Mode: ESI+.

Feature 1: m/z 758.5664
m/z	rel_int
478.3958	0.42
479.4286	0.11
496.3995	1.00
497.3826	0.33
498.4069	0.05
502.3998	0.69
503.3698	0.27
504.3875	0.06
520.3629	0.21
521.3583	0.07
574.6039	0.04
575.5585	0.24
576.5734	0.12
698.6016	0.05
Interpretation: A weak lead: PC 34:2, C42H80NO8P, [M+H]+. This scan alone may not settle the call. It comes off at 13.5 min.
Annotated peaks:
- m/z 496.3995 C29H54NO5+
- m/z 502.3998 C28H57NO4P+
- m/z 521.3583 C27H54O7P+
- m/z 576.5734 C38H74NO2+

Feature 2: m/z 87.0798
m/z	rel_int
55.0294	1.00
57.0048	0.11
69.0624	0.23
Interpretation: Composition C5H11O+; not identified further. This scan alone may not settle the call. Some main peaks are unassigned, so the spectrum may be mixed. It comes off at 13.6 min.

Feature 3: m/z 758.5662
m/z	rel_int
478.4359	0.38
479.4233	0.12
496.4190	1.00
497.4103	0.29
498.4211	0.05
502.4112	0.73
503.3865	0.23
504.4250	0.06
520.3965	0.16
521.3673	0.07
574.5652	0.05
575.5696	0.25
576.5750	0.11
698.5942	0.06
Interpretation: Best ion formula, uncertain: C42H81NO8P+. This scan alone may not settle the call. It comes off at 13.6 min.

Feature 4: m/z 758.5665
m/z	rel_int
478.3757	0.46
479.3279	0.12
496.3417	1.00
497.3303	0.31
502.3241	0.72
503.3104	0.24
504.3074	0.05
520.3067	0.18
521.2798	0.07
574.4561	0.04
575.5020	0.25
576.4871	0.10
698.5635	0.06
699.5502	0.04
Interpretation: Best ion formula, uncertain: C42H81NO8P+. This scan alone may not settle the call. It comes off at 13.6 min.
Annotated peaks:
- m/z 496.3417 C24H51NO7P+
- m/z 503.3104 C26H48O7P+
- m/z 504.3074 C25H47NO7P+
- m/z 520.3067 C25H47NO8P+
- m/z 574.4561 C32H65NO5P+
- m/z 575.5020 C37H67O4+

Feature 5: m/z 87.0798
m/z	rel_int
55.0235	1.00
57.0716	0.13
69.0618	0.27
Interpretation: Best ion formula, uncertain: C5H11O+. This scan alone may not settle the call. Some main peaks are unassigned, so the spectrum may be mixed. It comes off at 13.6 min.

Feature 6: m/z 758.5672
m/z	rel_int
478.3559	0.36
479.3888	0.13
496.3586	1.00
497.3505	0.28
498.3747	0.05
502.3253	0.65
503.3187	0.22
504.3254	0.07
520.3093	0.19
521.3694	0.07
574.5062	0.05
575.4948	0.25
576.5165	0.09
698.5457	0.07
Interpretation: Best ion formula, uncertain: C42H81NO8P+. This scan alone may not settle the call. It comes off at 13.6 min.
Annotated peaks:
- m/z 478.3559 C28H48NO5+
- m/z 502.3253 C26H49NO6P+
- m/z 698.5457 C40H77NO6P+

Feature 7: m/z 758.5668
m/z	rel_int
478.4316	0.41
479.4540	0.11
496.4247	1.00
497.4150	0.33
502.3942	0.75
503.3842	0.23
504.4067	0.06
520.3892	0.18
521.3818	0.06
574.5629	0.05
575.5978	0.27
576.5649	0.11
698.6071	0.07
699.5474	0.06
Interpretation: Best ion formula, uncertain: C42H81NO8P+. This scan alone may not settle the call. It comes off at 13.6 min.
Annotated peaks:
- m/z 497.4150 C30H58O3P+
- m/z 503.3842 C28H56O5P+
- m/z 504.4067 C31H54NO4+

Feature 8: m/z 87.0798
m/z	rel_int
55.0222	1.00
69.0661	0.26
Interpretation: Best ion formula, uncertain: C5H11O+. Some main peaks are unassigned, so the spectrum may be mixed. It comes off at 13.6 min.

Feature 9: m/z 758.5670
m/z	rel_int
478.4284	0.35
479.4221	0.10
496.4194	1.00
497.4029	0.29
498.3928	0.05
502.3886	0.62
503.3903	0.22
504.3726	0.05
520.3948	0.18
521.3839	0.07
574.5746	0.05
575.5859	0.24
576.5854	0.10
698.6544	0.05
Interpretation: Best ion formula, uncertain: C42H81NO8P+. This scan alone may not settle the call. It comes off at 13.6 min.

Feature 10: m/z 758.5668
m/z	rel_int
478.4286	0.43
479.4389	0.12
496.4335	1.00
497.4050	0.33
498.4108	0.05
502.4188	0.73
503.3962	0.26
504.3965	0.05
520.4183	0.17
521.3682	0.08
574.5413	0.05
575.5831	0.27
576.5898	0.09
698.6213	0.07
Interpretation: Best ion formula, uncertain: C42H81NO8P+. This scan alone may not settle the call. It comes off at 13.7 min.
Annotated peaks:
- m/z 478.4286 C30H56NO3+
- m/z 496.4335 C30H58NO4+
- m/z 574.5413 C34H72NO5+

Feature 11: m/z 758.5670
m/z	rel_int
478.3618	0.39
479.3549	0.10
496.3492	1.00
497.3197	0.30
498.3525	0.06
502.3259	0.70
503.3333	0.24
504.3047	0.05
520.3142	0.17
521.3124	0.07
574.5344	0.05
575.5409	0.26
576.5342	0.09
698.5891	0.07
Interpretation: Best ion formula, uncertain: C42H81NO8P+. This scan alone may not settle the call. It comes off at 13.7 min.
Annotated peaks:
- m/z 478.3618 C25H53NO5P+
- m/z 497.3197 C24H50O8P+
- m/z 502.3259 C26H49NO6P+
- m/z 504.3047 C25H47NO7P+
- m/z 575.5409 C38H71O3+
- m/z 576.5342 C37H70NO3+

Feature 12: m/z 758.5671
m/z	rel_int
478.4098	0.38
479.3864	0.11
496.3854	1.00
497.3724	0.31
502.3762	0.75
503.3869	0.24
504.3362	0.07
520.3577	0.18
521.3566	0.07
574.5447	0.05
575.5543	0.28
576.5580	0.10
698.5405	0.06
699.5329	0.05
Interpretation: Best ion formula, uncertain: C42H81NO8P+. This scan alone may not settle the call. It comes off at 13.7 min.

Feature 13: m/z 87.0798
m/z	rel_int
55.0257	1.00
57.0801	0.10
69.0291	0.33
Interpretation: Composition C5H11O+; not identified further. This scan alone may not settle the call. Some main peaks are unassigned, so the spectrum may be mixed. It comes off at 13.7 min.

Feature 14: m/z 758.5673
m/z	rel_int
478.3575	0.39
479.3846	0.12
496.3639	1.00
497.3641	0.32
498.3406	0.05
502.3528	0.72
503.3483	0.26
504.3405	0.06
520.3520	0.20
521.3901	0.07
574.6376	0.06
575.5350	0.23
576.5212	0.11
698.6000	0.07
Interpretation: Best ion formula, uncertain: C42H81NO8P+. This scan alone may not settle the call. It comes off at 13.7 min.
Annotated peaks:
- m/z 479.3846 C26H56O5P+
- m/z 502.3528 C23H53NO8P+
- m/z 503.3483 C27H52O6P+
- m/z 504.3405 C26H51NO6P+

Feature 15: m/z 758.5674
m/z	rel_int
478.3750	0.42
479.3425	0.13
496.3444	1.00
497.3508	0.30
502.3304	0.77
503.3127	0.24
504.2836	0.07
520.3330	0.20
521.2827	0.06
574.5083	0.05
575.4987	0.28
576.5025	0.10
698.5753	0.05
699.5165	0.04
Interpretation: Best ion formula, uncertain: C42H81NO8P+. This scan alone may not settle the call. It comes off at 13.7 min.
Annotated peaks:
- m/z 496.3444 C24H51NO7P+
- m/z 502.3304 C26H49NO6P+
- m/z 503.3127 C26H48O7P+

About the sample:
Organism: Homo sapiens
Mass spectrometer: LTQ Orbitrap Velos (Thermo Scientific)
Study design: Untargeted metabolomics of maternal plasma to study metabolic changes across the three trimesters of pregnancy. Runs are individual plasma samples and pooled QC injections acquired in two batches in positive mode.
This injection: material: maternal plasma
Dataset: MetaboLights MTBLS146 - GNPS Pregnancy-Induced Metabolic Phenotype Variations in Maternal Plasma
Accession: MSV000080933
